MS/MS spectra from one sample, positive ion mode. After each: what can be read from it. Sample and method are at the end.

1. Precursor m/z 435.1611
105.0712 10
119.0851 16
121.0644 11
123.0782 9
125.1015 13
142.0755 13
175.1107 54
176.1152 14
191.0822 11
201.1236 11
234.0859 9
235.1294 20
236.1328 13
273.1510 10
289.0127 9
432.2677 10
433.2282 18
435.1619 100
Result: Tentative composition C20H28NaO9+. A better scan would help confirm this. It comes off at 5.1 min.

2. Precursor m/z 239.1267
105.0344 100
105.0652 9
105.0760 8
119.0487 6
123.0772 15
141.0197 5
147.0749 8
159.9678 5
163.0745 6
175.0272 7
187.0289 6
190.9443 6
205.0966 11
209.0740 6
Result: The ion is C13H19O4+. A better scan would help confirm this. It comes off at 5.1 min.

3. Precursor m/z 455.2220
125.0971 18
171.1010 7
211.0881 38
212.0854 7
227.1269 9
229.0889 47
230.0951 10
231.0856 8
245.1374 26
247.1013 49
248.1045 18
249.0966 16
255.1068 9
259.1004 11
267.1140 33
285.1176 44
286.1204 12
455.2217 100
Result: Tentative composition C21H36NaO9+. This ion alone may not settle the call. It comes off at 5.2 min.

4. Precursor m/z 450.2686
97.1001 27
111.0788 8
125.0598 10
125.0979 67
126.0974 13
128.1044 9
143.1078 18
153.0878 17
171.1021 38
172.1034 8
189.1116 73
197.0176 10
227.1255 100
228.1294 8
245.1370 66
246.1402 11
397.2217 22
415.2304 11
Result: Tentative composition C21H40NO9+. A better scan would help confirm this. It comes off at 5.2 min.

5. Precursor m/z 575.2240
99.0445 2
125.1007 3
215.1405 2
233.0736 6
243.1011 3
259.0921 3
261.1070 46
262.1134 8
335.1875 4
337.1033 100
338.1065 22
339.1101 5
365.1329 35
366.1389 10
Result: Tentative composition C31H36NaO9+. It comes off at 5.3 min.
Annotated peaks: 365.1329 C20H22NaO5+ | 337.1033 C18H18NaO5+

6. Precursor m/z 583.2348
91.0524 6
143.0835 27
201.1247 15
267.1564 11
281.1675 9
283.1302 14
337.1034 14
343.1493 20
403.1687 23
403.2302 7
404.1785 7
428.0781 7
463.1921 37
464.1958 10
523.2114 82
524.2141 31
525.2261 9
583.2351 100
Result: Tentative composition C26H40NaO13+. It comes off at 5.3 min.
Annotated peaks: 583.2351 C26H40NaO13+ precursor | 523.2114 C24H36NaO11+ (loss of C2H4O2) | 463.1921 C22H32NaO9+ (loss of C4H8O4) | 343.1493 C18H24NaO5+ | 283.1302 C16H20NaO3+ | 267.1564 C13H24NaO4+ | 201.1247 C12H18NaO+

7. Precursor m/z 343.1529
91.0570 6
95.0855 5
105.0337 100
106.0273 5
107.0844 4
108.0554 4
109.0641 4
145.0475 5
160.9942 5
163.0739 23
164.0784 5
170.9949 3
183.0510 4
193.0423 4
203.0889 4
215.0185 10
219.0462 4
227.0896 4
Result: Tentatively Di(propylene glycol) dibenzoate, CC(COCC(C)OC(=O)c1ccccc1)OC(=O)c1ccccc1 or a related isomer (C20H22O5, [M+H]+). It comes off at 5.3 min.
Annotated peaks: 163.0739 C10H11O2+ (loss of C10H12O3) | 105.0337 C7H5O+ | 95.0855 C7H11+
Ranked candidates for C20H22O5 [M+H]+: Di(propylene glycol) dibenzoate, CC(COCC(C)OC(=O)c1ccccc1)OC(=O)c1ccccc1 31% | 2-(2-benzoyloxypropoxy)propyl benzoate, CC(COC(=O)c1ccccc1)OCC(C)OC(=O)c1ccccc1 10% | 3-(2-benzoyloxypropoxy)propyl benzoate, CC(COCCCOC(=O)c1ccccc1)OC(=O)c1ccccc1 9% | not listed 50%

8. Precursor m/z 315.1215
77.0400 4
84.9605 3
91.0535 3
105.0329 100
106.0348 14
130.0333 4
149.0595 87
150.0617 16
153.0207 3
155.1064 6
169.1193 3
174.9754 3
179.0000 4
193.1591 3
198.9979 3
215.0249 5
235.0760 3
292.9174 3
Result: [M+H]+ of C18H18O5; probably Diethylene glycol dibenzoate, O=C(OCCOCCOC(=O)c1ccccc1)c1ccccc1 or a near isomer. It comes off at 5.3 min.
Annotated peaks: 149.0595 C9H9O2+ (loss of C9H10O3) | 105.0329 C7H5O+
Ranked candidates for C18H18O5 [M+H]+: Diethylene glycol dibenzoate, O=C(OCCOCCOC(=O)c1ccccc1)c1ccccc1 47% | not listed 53%

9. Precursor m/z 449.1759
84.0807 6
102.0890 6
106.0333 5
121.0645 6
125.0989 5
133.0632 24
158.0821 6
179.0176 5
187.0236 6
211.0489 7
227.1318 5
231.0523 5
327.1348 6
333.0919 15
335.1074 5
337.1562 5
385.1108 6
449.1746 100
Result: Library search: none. Formula: undetermined. By mass alone: 121.0645 C8H9O+, 84.0807 C5H10N+. Often a marker: 84.0807 (lysine or pipecolate immonium); isomers are possible. It comes off at 5.3 min.

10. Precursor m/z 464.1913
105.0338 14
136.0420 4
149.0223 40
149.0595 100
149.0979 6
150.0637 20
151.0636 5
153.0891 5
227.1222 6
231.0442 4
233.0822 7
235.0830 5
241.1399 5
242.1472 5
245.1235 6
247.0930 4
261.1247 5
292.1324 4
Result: C23H30NO9+; most likely C23H26O9 as [M+NH4]+. No structure assigned. A better scan would help confirm this. It comes off at 5.4 min.
Annotated peaks: 149.0595 C9H9O2+ | 149.0223 C8H5O3+ | 105.0338 C7H5O+
Ranked candidates for C23H26O9 [M+NH4]+: O=C(OCCOCCOC(=O)c1ccccc1C(=O)OCCOCCO)c1ccccc1 (in silico) 7% | O=C(OCCOCCOCCOCCOC(=O)c1ccccc1C(=O)O)c1ccccc1 (in silico) 7% | not listed 86%

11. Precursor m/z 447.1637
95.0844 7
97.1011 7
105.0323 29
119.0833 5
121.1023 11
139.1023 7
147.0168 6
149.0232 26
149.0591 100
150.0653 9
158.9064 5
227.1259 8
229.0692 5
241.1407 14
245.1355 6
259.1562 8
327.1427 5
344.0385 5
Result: Tentative composition C23H27O9+. It comes off at 5.4 min.
Annotated peaks: 327.1427 C16H23O7+ (loss of C7H4O2) | 229.0692 C10H13O6+ | 227.1259 C12H19O4+ | 149.0591 C9H9O2+ | 149.0232 C8H5O3+ | 105.0323 C7H5O+ | 97.1011 C7H13+ | 95.0844 C7H11+

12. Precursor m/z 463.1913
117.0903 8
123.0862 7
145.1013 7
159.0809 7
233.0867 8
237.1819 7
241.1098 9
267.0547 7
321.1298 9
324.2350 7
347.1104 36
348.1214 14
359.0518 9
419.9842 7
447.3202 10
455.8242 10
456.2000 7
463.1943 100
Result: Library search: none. Formula: undetermined. By mass alone: 145.1013 C11H13+. It comes off at 5.6 min.

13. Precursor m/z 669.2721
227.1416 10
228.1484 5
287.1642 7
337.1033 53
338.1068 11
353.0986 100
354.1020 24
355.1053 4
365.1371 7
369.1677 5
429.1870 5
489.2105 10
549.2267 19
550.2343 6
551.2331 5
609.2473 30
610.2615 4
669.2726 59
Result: Tentative composition C30H46NaO15+. It comes off at 5.6 min.
Annotated peaks: 669.2726 C30H46NaO15+ precursor | 609.2473 C28H42NaO13+ (loss of C2H4O2) | 549.2267 C26H38NaO11+ (loss of C4H8O4) | 489.2105 C24H34NaO9+ (loss of C6H12O6) | 429.1870 C22H30NaO7+ | 369.1677 C20H26NaO5+ | 365.1371 C22H21O5+ | 287.1642 C18H23O3+ | 227.1416 C16H19O+

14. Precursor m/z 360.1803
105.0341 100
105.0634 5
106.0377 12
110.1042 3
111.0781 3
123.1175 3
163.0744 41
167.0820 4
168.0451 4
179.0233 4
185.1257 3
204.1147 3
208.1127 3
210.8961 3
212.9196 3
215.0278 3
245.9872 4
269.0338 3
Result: The ion is C20H26NO5+. A better scan would help confirm this. It comes off at 5.6 min.
Annotated peaks: 163.0744 C10H11O2+ (loss of C10H15NO3) | 105.0341 C7H5O+

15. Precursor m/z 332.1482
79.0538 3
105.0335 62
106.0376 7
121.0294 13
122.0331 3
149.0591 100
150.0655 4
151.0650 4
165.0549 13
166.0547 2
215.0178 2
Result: [M+NH4]+ of C18H18O5: Diethylene glycol dibenzoate, O=C(OCCOCCOC(=O)c1ccccc1)c1ccccc1. A better scan would help confirm this. It comes off at 5.6 min.
Annotated peaks: 165.0549 C9H9O3+ (loss of C9H13NO2) | 149.0591 C9H9O2+ (loss of C9H13NO3) | 105.0335 C7H5O+ benzoyl
Ranked candidates for C18H18O5 [M+NH4]+: Diethylene glycol dibenzoate, O=C(OCCOCCOC(=O)c1ccccc1)c1ccccc1 91% | not listed 9%

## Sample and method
Species: Homo sapiens
MS platform: maXis
Study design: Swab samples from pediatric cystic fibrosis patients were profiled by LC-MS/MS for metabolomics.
Clinical group: pediatric cystic fibrosis
Method: maXis LC-MS/MS
Dataset: Pediatric CF samples
MassIVE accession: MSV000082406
